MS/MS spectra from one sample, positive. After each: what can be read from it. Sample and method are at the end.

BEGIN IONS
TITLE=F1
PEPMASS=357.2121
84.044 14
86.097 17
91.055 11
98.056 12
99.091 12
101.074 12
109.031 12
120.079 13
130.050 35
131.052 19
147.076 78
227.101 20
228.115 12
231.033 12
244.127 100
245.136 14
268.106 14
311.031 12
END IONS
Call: Low-mass fragments fit 130.050 C5H8NO3+, 99.091 C5H11N2+, 86.097 C5H12N+. Often a marker: 86.097 (leucine or isoleucine immonium); isomers are possible. No formula scored well. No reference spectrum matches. It comes off at 2.4 min.

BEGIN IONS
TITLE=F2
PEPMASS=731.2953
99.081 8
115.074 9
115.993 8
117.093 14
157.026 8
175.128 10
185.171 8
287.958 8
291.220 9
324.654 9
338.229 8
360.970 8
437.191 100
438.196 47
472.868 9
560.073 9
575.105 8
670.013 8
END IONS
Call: Low-mass fragments fit 99.081 C6H11O+. No formula scored well. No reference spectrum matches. It comes off at 6.2 min.

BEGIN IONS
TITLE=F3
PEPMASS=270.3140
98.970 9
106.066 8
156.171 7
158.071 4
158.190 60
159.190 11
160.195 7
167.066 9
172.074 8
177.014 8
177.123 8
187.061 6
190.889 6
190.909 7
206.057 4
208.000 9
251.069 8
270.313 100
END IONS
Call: Composition C18H40N+; not identified further. This scan alone may not settle the call. It comes off at 6.5 min.

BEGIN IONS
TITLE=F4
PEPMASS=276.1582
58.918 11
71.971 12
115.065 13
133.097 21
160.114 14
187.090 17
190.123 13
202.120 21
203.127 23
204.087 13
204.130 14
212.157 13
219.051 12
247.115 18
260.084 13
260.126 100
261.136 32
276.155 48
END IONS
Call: Ion formula probably C16H22NO3+. This scan alone may not settle the call. Some main peaks are unassigned, so the spectrum may be mixed. It comes off at 6.7 min.

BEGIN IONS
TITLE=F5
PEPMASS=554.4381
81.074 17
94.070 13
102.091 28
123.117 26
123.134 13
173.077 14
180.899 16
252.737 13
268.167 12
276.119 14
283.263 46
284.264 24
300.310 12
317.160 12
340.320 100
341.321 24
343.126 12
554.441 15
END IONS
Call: Low-mass fragments fit 123.117 C9H15+. No formula scored well. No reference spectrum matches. It comes off at 8.3 min.

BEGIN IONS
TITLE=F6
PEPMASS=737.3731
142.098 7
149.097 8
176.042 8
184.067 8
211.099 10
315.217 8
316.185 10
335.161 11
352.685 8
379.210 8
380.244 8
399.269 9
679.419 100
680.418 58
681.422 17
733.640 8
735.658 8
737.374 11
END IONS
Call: Low-mass fragments fit 149.097 C10H13O+. No formula scored well. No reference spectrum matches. It comes off at 8.6 min.

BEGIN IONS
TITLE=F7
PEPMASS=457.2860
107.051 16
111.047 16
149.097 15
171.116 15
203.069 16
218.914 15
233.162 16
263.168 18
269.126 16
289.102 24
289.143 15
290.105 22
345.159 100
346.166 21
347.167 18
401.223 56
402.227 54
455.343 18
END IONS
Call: Neutral losses: C4H8 to 401.223. Low-mass fragments fit 171.116 C13H15+. No formula scored well. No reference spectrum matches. It comes off at 9.3 min.

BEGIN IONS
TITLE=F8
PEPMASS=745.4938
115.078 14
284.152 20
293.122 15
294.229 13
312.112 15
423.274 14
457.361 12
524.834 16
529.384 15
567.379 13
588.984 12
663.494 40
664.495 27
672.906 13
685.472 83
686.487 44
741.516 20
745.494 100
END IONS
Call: Neutral losses: C2H4O2 to 685.472. Ion formula probably C38H75NaO10P+. This scan alone may not settle the call. Confidence 0.74. It comes off at 9.6 min.

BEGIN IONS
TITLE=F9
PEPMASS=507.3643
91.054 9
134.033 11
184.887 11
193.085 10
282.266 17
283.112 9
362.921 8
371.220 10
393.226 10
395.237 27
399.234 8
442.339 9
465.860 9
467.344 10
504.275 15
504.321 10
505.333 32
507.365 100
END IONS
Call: Low-mass fragments fit 91.054 C7H7+. Often a marker: 91.054 (benzyl or tropylium); isomers are possible. No formula scored well. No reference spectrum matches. It comes off at 10.3 min.

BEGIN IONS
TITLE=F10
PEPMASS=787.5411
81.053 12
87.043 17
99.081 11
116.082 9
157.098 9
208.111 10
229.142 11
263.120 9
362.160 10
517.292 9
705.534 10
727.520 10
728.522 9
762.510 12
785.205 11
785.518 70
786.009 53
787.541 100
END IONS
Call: Neutral losses: C2H4O2 to 727.520. Low-mass fragments fit 99.081 C6H11O+, 87.043 C4H7O2+. No formula scored well. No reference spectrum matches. It comes off at 10.5 min.

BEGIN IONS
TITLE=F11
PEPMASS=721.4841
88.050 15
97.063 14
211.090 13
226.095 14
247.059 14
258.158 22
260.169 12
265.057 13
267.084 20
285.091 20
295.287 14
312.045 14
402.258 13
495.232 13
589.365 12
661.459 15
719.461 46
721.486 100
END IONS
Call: Neutral losses: C2H4O2 to 661.459. No formula scored well. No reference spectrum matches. It comes off at 10.7 min.

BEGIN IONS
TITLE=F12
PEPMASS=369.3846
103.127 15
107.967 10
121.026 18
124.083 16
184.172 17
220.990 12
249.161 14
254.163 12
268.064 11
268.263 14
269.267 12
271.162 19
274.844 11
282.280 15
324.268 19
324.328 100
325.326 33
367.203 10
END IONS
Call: Neutral losses: C2H7N to 324.328. Likely formula C23H48N2O ([M+H]+, ion C23H49N2O+). It comes off at 13.3 min.

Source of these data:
Organism listed for the study: Homo sapiens
Mass spectrometer: maXis
Preparation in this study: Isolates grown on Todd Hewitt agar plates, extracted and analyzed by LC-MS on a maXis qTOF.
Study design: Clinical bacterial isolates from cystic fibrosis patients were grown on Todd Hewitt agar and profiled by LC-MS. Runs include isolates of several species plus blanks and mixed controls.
Material: clinical isolate from cystic fibrosis patient
Medium: Todd Hewitt agar
Project: CF Strains Todd Hewitt Agar
